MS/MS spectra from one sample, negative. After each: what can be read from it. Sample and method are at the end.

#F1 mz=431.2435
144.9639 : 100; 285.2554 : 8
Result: Best ion formula, uncertain: C25H35O6-. This ion alone may not settle the call. Some main peaks are unassigned, so the spectrum may be mixed. Observed at 4985 s. Energy setting: 35.

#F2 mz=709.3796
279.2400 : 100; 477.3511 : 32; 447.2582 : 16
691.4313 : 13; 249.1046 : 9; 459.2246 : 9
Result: Formula candidates: C31H58N4O12P- (71% of fragment height). The spectrum may be mixed. Observed at 5031 s. Energy setting: 35.

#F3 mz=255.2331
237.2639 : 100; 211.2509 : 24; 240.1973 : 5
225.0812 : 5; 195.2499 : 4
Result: Best ion formula, uncertain: C16H31O2-. Some main peaks are unassigned, so the spectrum may be mixed. Observed at 5006 s. Energy setting: 35.

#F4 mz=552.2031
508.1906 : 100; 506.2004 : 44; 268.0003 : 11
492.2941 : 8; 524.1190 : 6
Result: Formula candidates: C21H34N3O14- (73% of fragment height). Observed at 5029 s. Energy setting: 35.

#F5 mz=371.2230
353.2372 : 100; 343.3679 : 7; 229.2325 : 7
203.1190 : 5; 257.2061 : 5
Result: Best ion formula, uncertain: C23H31O4-. This scan alone may not settle the call. Some main peaks are unassigned, so the spectrum may be mixed. Observed at 4993 s. Energy setting: 35.

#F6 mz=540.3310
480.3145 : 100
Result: Ion formula C25H51NO9P-; adduct and structure open. This scan alone may not settle the call. Observed at 5198 s. Energy setting: 35.

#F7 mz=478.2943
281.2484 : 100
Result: Probably LPE 18:1, C23H46NO7P, as [M-H]-. Observed at 5136 s. Energy setting: 35.

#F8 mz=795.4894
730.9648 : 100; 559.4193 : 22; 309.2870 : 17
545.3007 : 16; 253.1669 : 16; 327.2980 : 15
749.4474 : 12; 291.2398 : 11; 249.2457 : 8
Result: Best ion formula, uncertain: C43H71O13-. This scan alone may not settle the call. Some main peaks are unassigned, so the spectrum may be mixed. Observed at 5153 s. Energy setting: 35.

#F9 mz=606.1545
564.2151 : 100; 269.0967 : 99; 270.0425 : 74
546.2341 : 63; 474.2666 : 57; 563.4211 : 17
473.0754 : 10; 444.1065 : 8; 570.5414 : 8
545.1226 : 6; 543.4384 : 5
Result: Best ion formula, uncertain: C28H29O15-. What was isolated is the M+1 isotope of that ion. Observed at 5181 s. Energy setting: 35.

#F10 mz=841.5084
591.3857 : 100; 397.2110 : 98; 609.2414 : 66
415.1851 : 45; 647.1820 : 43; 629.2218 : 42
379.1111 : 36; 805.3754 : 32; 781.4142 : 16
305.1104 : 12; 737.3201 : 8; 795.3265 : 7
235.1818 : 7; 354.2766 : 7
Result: Best ion formula, uncertain: C41H78O15P-. Observed at 5121 s. Energy setting: 35.

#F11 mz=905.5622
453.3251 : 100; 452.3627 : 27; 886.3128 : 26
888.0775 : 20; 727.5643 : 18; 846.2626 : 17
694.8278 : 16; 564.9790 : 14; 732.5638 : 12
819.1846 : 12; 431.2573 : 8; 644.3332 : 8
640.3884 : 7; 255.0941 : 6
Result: A weak lead: LPE 16:0, C21H44NO7P, [2M-H]-. This ion alone may not settle the call. Observed at 5012 s. Energy setting: 35.

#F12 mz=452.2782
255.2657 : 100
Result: Ion formula C21H43NO7P-; adduct and structure open. This scan alone may not settle the call. Observed at 4995 s. Energy setting: 35.

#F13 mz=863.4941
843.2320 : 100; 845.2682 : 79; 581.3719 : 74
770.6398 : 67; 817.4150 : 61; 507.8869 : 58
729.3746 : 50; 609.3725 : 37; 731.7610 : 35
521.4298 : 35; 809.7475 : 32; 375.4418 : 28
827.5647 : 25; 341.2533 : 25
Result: Best ion formula, uncertain: C50H71O12-. This ion alone may not settle the call. Some main peaks are unassigned, so the spectrum may be mixed. Observed at 4983 s. Energy setting: 35.

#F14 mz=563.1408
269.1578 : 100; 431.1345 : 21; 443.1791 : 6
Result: Best ion formula, uncertain: C26H27O14-. This scan alone may not settle the call. Some main peaks are unassigned, so the spectrum may be mixed. Observed at 5074 s. Energy setting: 35.

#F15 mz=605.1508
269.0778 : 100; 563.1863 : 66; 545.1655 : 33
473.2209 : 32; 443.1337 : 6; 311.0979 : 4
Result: Best ion formula, uncertain: C28H29O15-. This scan alone may not settle the call. Some main peaks are unassigned, so the spectrum may be mixed. Observed at 5003 s. Energy setting: 35.

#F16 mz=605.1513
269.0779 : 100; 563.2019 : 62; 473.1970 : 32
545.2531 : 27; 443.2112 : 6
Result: Best ion formula, uncertain: C28H29O15-. This scan alone may not settle the call. Some main peaks are unassigned, so the spectrum may be mixed. Observed at 5091 s. Energy setting: 35.

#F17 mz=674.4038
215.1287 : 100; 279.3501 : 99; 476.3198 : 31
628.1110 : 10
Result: A weak lead: PS 28:2, C34H62NO10P, [M-H]-. This scan alone may not settle the call. Observed at 5180 s. Energy setting: 35.

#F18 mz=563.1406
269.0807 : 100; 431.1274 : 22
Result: Best ion formula, uncertain: C26H27O14-. Observed at 5013 s. Energy setting: 35.

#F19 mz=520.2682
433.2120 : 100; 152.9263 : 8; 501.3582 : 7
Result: Best ion formula, uncertain: C24H43NO9P-. This scan alone may not settle the call. Observed at 5189 s. Energy setting: 35.

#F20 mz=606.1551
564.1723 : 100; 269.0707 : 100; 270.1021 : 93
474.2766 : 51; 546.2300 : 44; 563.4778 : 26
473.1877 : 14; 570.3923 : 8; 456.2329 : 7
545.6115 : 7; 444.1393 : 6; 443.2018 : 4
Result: Best ion formula, uncertain: C28H29O15-. What was isolated is the M+1 isotope of that ion. Observed at 5102 s. Energy setting: 35.

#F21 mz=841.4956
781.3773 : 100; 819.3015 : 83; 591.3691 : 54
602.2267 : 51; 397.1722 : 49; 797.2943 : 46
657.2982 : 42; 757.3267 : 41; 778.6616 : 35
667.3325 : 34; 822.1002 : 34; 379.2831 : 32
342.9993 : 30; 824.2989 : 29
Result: Best ion formula, uncertain: C44H73O15-. This scan alone may not settle the call. Some main peaks are unassigned, so the spectrum may be mixed. Observed at 5155 s. Energy setting: 35.

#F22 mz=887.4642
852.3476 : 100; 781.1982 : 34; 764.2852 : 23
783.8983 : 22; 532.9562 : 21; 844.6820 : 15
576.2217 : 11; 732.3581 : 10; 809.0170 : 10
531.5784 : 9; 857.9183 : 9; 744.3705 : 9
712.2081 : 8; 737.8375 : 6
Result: Best ion formula, uncertain: C44H71O18-. This scan alone may not settle the call. Some main peaks are unassigned, so the spectrum may be mixed. Observed at 5114 s. Energy setting: 35.

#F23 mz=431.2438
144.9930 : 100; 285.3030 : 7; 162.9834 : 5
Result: Ion formula C25H35O6-; adduct and structure open. This scan alone may not settle the call. Some main peaks are unassigned, so the spectrum may be mixed. Observed at 5039 s. Energy setting: 35.

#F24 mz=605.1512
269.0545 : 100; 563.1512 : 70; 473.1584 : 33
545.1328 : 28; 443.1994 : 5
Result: Ion formula C28H29O15-; adduct and structure open. This scan alone may not settle the call. Some main peaks are unassigned, so the spectrum may be mixed. Observed at 5170 s. Energy setting: 35.

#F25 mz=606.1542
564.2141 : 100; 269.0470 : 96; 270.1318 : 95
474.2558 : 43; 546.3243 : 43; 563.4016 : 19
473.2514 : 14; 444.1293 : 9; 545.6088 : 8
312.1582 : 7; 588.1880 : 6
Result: Ion formula C28H29O15-; adduct and structure open. What was isolated is the M+1 isotope of that ion. Observed at 5043 s. Energy setting: 35.

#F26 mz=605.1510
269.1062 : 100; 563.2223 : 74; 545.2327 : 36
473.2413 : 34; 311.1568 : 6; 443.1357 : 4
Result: Ion formula C28H29O15-; adduct and structure open. This scan alone may not settle the call. Some main peaks are unassigned, so the spectrum may be mixed. Observed at 5057 s. Energy setting: 35.

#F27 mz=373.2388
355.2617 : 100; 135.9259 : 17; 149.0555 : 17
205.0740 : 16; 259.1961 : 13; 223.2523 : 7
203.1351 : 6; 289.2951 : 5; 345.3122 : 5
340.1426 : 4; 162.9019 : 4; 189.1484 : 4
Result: Ion formula C23H33O4-; adduct and structure open. This scan alone may not settle the call. Some main peaks are unassigned, so the spectrum may be mixed. Observed at 5066 s. Energy setting: 35.

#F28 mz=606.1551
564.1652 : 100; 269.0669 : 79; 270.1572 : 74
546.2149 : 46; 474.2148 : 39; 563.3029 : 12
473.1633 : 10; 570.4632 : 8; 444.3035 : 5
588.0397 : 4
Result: Best ion formula, uncertain: C28H29O15-. What was isolated is the M+1 isotope of that ion. Observed at 5158 s. Energy setting: 35.

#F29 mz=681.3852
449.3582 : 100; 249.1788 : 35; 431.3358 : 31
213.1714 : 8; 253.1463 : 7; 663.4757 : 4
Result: Best ion formula, uncertain: C36H57O12-. This scan alone may not settle the call. Observed at 5186 s. Energy setting: 35.

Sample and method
Listed for the study as a whole: Petroselinum crispum, blank sample
Acquired on: LTQ-FT (Thermo Fisher Scientific)
Run details: tissue: shoot; cultivar: Paramount; organism: Petroselinum crispum
Title: LC-MS analysis of parsley
